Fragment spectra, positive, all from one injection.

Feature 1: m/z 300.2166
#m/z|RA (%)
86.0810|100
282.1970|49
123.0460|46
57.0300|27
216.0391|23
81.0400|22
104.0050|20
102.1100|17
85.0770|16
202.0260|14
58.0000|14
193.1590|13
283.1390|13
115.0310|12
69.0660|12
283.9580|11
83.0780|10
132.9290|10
Best ion formula, uncertain: C16H30NO4+. A better scan would help confirm this. Retention 793 s.

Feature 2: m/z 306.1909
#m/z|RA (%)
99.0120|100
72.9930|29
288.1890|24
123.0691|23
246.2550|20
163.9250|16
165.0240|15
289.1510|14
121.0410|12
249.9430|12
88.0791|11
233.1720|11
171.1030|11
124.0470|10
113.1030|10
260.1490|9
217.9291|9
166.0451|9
Not annotated. Retention 793 s.

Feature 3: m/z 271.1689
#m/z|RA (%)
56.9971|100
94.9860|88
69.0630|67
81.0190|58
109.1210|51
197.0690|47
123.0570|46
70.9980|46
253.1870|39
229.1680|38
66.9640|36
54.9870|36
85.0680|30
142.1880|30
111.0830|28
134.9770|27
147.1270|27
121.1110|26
Unknown. Retention 793 s.

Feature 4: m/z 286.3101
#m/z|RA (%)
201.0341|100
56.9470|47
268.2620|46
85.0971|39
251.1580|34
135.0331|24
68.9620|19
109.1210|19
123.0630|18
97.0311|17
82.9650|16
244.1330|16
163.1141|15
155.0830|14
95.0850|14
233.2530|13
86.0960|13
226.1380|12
No annotation. Retention 794 s.

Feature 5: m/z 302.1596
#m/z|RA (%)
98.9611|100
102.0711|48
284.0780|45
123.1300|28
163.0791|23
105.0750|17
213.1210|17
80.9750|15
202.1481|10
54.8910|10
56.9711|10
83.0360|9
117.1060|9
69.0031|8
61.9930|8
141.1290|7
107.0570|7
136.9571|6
Ion formula C14H24NO6+; adduct and structure open. A better scan would help confirm this. Much of the strong signal is not assigned to this ion. Retention 794 s.

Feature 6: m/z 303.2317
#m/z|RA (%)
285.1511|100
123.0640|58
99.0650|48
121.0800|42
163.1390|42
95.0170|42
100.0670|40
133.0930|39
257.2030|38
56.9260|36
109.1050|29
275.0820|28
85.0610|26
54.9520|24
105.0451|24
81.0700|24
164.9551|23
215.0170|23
Best ion formula, uncertain: C20H31O2+. Much of the strong signal is not assigned to this ion. Retention 794 s.

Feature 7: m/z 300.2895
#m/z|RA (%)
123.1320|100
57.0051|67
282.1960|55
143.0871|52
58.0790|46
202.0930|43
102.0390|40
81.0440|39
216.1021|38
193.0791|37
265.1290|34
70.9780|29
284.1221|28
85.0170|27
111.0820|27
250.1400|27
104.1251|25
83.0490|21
Best ion formula, uncertain: C18H38NO2+. Retention 795 s.

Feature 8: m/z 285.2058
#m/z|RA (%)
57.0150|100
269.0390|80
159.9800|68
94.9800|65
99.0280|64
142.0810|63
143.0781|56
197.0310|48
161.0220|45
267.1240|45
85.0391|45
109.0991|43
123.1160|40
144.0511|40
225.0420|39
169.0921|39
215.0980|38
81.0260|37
Unassigned. Retention 795 s.

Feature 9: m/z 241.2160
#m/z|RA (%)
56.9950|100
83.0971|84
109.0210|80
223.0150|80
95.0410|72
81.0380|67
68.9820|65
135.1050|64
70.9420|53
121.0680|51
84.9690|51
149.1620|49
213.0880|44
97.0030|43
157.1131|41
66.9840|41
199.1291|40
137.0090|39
Best ion formula, uncertain: C15H29O2+. A better scan would help confirm this. Much of the strong signal is not assigned to this ion. Retention 795 s.

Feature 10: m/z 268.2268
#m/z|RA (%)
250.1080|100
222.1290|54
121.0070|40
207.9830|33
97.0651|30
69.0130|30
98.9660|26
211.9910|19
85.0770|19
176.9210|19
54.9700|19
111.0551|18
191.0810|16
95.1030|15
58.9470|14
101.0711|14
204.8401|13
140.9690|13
Best ion formula, uncertain: C16H30NO2+. Much of the strong signal is not assigned to this ion. Retention 796 s.

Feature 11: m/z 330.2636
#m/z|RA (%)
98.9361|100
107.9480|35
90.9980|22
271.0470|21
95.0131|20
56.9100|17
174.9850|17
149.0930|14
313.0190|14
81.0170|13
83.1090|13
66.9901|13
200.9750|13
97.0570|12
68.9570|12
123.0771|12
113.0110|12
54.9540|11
Assigned ions: 95.0131 C5H3O2+, 81.0170 CH5O4+. Best ion formula, uncertain: C18H36NO4+. Much of the strong signal is not assigned to this ion. Retention 796 s.

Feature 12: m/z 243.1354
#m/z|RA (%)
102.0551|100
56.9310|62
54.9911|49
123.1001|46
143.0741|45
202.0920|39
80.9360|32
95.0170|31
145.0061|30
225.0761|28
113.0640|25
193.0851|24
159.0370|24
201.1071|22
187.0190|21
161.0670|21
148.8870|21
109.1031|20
No annotation. Retention 796 s.

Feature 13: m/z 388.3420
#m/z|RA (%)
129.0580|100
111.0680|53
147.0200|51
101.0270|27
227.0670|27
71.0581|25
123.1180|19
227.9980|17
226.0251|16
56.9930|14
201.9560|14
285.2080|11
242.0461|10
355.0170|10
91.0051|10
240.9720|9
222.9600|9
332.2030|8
Best ion formula, uncertain: C22H46NO4+. Retention 796 s.

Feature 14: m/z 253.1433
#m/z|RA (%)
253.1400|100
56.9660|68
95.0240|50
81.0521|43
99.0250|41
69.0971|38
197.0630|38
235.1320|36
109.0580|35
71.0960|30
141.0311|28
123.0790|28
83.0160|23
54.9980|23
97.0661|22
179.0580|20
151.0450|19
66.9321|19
Precursor loses H2O to 235.1320. Retention 797 s.

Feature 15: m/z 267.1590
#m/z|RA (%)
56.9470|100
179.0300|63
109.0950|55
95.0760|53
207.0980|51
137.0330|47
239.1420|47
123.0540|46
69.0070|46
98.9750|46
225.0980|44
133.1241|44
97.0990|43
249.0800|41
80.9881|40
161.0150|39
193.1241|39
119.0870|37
Best ion formula, uncertain: C15H23O4+. Much of the strong signal is not assigned to this ion. Retention 797 s.

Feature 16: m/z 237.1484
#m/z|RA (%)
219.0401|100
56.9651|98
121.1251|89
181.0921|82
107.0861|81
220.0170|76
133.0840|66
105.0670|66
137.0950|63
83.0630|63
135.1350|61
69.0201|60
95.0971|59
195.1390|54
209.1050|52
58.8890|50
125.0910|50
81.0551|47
Best ion formula, uncertain: C14H21O3+. Much of the strong signal is not assigned to this ion. Retention 798 s.

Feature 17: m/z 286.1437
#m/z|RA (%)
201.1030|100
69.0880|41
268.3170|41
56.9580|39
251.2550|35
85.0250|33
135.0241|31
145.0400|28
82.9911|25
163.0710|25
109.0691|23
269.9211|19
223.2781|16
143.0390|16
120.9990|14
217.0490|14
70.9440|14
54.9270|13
Best ion formula, uncertain: C17H20NO3+. Much of the strong signal is not assigned to this ion. Retention 798 s.

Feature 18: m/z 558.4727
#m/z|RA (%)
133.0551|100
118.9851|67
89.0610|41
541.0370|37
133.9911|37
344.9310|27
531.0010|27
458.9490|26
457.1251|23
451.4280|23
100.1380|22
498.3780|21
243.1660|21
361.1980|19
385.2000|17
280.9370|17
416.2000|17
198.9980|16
Best ion formula, uncertain: C32H64NO6+. Much of the strong signal is not assigned to this ion. Retention 800 s.

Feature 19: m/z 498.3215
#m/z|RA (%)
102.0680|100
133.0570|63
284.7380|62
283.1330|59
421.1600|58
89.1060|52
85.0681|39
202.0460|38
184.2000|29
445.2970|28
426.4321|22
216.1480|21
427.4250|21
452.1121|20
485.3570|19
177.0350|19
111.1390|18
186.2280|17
Best ion formula, uncertain: C30H44NO5+. Much of the strong signal is not assigned to this ion. Retention 802 s.

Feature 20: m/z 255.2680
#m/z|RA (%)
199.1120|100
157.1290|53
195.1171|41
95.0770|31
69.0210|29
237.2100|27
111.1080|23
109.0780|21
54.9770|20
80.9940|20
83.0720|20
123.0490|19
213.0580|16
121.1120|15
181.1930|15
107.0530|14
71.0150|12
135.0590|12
No confident match or formula. Retention 802 s.

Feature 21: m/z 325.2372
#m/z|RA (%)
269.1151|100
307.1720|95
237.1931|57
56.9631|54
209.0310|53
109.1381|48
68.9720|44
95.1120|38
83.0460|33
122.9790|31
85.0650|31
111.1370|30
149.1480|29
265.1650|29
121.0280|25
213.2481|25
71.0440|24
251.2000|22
Unknown. Retention 802 s.

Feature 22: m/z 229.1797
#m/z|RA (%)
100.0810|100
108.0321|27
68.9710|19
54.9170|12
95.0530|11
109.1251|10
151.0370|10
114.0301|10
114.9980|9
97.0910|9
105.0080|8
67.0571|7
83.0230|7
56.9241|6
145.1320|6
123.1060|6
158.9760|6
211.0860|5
Best ion formula, uncertain: C13H25O3+. Much of the strong signal is not assigned to this ion. Retention 803 s.

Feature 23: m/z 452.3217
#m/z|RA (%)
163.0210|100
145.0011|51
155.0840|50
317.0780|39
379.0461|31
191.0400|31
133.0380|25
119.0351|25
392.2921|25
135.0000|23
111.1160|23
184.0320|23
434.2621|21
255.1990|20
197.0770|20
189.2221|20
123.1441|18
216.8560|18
Unassigned. Retention 805 s.

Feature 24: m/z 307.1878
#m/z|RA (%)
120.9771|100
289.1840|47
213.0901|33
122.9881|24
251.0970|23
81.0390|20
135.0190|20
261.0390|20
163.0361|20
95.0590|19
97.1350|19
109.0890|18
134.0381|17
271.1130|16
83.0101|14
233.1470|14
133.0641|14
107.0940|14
No confident match or formula. Retention 805 s.

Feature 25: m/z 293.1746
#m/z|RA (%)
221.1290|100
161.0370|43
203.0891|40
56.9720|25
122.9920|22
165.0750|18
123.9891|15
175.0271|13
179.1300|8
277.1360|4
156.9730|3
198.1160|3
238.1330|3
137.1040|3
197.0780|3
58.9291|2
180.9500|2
Best ion formula, uncertain: C17H25O4+. This ion alone may not settle the call. Much of the strong signal is not assigned to this ion. Retention 805 s.

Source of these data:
Organism or sample type: Homo sapiens
Mass spectrometer: Orbitrap Eclipse
Method: MS/MS in quadrupole linear ion trap
Material: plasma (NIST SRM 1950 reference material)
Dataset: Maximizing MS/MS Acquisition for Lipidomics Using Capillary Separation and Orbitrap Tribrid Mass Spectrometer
Keywords: lipidomics, nanoLC, tribrid instrument
